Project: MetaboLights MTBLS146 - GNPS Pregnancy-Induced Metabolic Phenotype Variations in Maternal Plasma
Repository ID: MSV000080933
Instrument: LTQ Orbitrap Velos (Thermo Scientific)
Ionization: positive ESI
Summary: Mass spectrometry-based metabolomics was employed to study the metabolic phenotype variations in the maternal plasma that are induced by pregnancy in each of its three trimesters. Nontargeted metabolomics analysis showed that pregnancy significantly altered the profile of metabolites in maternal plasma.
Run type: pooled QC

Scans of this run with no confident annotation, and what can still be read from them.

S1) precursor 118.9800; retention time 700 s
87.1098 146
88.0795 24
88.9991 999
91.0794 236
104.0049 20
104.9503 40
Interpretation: Reads as inorganic or metal-containing ion. A better scan would help confirm this. Estimated probability 0.78.

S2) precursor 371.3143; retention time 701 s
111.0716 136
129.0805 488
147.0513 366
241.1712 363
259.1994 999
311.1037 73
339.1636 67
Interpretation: Ion formula probably C22H43O4+. A better scan would help confirm this. Much of the strong signal is not assigned to this ion.

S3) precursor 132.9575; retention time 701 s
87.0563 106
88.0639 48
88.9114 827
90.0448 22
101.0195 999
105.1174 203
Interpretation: Reads as inorganic or metal-containing ion. A better scan would help confirm this. Estimated probability 0.67.

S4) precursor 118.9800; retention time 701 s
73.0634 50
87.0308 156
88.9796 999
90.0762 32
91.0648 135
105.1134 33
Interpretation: Reads as inorganic or metal-containing ion. A better scan would help confirm this. Estimated probability 0.78.

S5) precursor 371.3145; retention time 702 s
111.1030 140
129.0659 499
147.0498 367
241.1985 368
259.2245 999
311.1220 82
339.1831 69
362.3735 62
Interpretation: Ion formula probably C22H43O4+. A better scan would help confirm this. Much of the strong signal is not assigned to this ion.

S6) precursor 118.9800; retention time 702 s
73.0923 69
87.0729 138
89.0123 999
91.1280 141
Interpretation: Reads as inorganic or metal-containing ion. A better scan would help confirm this. Estimated probability 0.78.

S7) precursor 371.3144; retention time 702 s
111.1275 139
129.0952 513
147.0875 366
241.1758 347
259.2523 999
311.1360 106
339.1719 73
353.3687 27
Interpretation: Ion formula probably C22H43O4+. A better scan would help confirm this. Much of the strong signal is not assigned to this ion.

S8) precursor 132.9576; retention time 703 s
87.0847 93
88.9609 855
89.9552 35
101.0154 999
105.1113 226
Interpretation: Reads as inorganic or metal-containing ion. A better scan would help confirm this. Estimated probability 0.71.

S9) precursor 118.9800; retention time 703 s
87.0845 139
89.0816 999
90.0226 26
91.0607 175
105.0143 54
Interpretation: Reads as inorganic or metal-containing ion. A better scan would help confirm this. Estimated probability 0.78.

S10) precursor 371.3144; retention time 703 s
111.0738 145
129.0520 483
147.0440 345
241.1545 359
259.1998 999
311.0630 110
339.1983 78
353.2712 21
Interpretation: Ion formula probably C22H43O4+. A better scan would help confirm this. Much of the strong signal is not assigned to this ion.

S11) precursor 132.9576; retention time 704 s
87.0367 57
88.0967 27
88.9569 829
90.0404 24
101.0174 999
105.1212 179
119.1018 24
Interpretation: Reads as inorganic or metal-containing ion. A better scan would help confirm this. Estimated probability 0.71.

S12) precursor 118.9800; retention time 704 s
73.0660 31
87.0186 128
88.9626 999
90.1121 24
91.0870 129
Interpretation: Reads as inorganic or metal-containing ion. A better scan would help confirm this. Estimated probability 0.78.

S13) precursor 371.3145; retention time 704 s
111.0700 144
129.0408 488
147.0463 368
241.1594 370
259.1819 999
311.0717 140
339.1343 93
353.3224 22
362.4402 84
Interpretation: Ion formula probably C22H43O4+. A better scan would help confirm this. Much of the strong signal is not assigned to this ion.

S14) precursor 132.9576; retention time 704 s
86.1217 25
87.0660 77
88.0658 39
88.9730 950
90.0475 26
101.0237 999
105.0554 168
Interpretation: Reads as inorganic or metal-containing ion. A better scan would help confirm this. Estimated probability 0.68.

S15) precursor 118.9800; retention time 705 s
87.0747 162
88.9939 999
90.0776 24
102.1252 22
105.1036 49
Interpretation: Reads as inorganic or metal-containing ion. A better scan would help confirm this. Estimated probability 0.78.

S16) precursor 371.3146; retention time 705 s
111.1328 134
129.1295 509
147.0813 391 C10H11O+
241.2130 375
259.2613 999 C16H35O2+ (C6H8O2 lost)
311.1388 167
339.1877 125
362.3632 77
363.0050 32
Interpretation: Ion formula probably C22H43O4+. A better scan would help confirm this. Estimated probability 0.76.

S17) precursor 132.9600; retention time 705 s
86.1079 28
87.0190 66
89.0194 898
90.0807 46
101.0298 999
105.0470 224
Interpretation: Reads as inorganic or metal-containing ion. A better scan would help confirm this. Estimated probability 0.78.

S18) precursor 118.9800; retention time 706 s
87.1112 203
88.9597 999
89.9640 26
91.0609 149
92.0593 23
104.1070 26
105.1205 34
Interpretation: Reads as inorganic or metal-containing ion. A better scan would help confirm this. Estimated probability 0.78.

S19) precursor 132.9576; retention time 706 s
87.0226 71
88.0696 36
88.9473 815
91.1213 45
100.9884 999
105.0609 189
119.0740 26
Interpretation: Reads as inorganic or metal-containing ion. A better scan would help confirm this. Estimated probability 0.70.
